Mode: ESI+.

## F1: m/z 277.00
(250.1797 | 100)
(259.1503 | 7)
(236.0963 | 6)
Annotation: Likely inorganic or metal-containing ion. A better scan would help confirm this. RT = 11.2 min

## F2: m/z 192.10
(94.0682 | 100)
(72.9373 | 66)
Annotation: Likely inorganic or metal-containing ion. A better scan would help confirm this. RT = 11.2 min

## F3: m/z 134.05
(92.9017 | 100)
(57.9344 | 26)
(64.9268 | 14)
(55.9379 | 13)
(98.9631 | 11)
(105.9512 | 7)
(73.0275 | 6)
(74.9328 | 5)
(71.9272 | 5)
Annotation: Likely inorganic or metal-containing ion. RT = 11.4 min

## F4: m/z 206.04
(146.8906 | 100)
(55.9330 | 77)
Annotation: Likely inorganic or metal-containing ion. A better scan would help confirm this. RT = 11.2 min

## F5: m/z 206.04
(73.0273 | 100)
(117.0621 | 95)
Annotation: Likely inorganic or metal-containing ion. A better scan would help confirm this. RT = 11.4 min

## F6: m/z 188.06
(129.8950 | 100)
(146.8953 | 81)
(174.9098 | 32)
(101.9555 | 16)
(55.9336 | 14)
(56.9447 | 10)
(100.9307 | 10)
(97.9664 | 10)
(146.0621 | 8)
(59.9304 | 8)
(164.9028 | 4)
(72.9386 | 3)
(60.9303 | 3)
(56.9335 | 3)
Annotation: Likely inorganic or metal-containing ion. RT = 11.3 min

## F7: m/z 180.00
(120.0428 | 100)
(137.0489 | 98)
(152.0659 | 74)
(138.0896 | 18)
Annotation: Likely inorganic or metal-containing ion. A better scan would help confirm this. RT = 11.3 min

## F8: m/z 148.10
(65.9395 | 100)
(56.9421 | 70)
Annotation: Likely inorganic or metal-containing ion. A better scan would help confirm this. RT = 11.4 min

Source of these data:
Sample origin: Mus musculus
MS platform: ABI Sciex 5600 TripleTOF
Genotype: wild type
Treatment: untreated control
Material: serum
Sample: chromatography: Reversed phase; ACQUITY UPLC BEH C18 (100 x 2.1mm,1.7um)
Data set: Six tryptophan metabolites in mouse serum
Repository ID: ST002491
